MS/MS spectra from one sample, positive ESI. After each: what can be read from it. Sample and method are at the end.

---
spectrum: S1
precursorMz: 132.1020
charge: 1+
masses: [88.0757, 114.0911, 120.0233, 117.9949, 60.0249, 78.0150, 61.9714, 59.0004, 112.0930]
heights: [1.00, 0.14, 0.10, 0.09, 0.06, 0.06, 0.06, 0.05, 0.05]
annotation: ["C4H10NO+", "C6H12NO+", null, null, null, null, null, null, null]
Call: C6H14NO2+; most likely C6H13NO2 as [M+H]+. No structure assigned. Observed at 1118 s.
Structure candidates for C6H13NO2 [M+H]+, most likely first: 4-(2-Hydroxyethyl)morpholine, OCCN1CCOCC1: 0.41; none of these: 0.59

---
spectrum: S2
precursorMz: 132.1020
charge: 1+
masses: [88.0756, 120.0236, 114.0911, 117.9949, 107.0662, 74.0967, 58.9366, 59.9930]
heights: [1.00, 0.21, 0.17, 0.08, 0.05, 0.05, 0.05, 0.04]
annotation: ["C4H10NO+", null, "C6H12NO+", null, null, "C4H12N+", null, null]
Call: C6H14NO2+; most likely C6H13NO2 as [M+H]+. No structure assigned. Observed at 1153 s.
Structure candidates for C6H13NO2 [M+H]+, most likely first: 4-(2-Hydroxyethyl)morpholine, OCCN1CCOCC1: 0.41; none of these: 0.59

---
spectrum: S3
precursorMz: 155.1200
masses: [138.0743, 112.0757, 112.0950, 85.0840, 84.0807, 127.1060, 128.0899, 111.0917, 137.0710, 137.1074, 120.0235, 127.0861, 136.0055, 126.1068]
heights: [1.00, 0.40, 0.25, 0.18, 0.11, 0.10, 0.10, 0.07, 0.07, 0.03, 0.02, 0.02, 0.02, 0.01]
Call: Unassigned. Observed at 1058 s.

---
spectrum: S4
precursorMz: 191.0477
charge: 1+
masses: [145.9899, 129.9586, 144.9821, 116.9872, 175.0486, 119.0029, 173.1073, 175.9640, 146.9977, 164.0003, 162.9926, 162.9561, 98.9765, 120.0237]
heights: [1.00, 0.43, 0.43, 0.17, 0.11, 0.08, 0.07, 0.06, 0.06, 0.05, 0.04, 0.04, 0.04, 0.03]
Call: Reads as metal adduct ion. Observed at 1061 s.

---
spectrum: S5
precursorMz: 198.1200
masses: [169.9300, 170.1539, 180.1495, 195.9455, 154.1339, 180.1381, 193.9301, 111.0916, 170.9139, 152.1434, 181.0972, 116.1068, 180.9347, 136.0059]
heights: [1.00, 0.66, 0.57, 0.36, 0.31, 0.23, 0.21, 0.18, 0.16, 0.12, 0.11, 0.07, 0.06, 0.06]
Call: Fragments with one fitting formula: 152.1434 C10H18N+. Observed at 1115 s.

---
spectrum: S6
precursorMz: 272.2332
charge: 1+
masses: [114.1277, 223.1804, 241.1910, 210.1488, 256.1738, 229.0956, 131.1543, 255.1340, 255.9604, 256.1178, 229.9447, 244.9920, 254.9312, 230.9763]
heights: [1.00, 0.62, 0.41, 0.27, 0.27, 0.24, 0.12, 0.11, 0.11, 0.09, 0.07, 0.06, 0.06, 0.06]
annotation: ["C7H16N+", "C13H23N2O+", "C13H25N2O2+", null, null, null, "C7H19N2+", null, null, null, null, null, null, null]
Call: Tentative composition C14H30N3O2+. Observed at 1164 s.
Structure candidates for C14H29N3O2 [M+H]+, most likely first: N-methyl-N'-[6-(methylamino)hexyl]hexanediamide, CNCCCCCCNC(=O)CCCCC(=O)NC: 0.18; none of these: 0.82

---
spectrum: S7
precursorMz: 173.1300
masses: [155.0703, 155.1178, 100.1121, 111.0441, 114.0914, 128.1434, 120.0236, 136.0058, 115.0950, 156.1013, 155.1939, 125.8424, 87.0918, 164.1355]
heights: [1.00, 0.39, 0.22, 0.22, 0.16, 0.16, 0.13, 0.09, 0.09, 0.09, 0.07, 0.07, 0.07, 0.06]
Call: Fragments with one fitting formula: 100.1121 C6H14N+, 87.0918 C4H11N2+. Observed at 1051 s.

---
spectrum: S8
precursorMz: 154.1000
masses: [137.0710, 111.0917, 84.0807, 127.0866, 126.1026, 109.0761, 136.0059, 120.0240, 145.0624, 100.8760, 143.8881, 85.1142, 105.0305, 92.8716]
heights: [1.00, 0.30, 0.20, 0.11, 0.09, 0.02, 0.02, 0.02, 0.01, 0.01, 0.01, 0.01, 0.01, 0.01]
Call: No confident match or formula. Observed at 1140 s.

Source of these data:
Source given for the study: environmental samples
Acquired on: LTQ Orbitrap Velos Pro
Preparation in this study: Filtered stream water, nano-HPLC on in-house C18 column (ACN/water/formic acid gradient), LTQ Orbitrap Velos Pro, positive ESI, data-dependent top 5 CID MS2.
Study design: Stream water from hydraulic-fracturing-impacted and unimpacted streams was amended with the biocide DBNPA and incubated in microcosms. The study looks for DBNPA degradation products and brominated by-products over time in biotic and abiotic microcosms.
This injection: setting: Laurel stream; material: stream water; treatment: DBNPA biocide; time: day 7; health: hydraulic fracturing impacted; microcosm type: abiotic
Title: The impacts of the biocide 2-2-dibromo-3-nitrilopropionamide on microbial community structure and degradation potential in streams impacted by hydraulic fracturing activity
Accession: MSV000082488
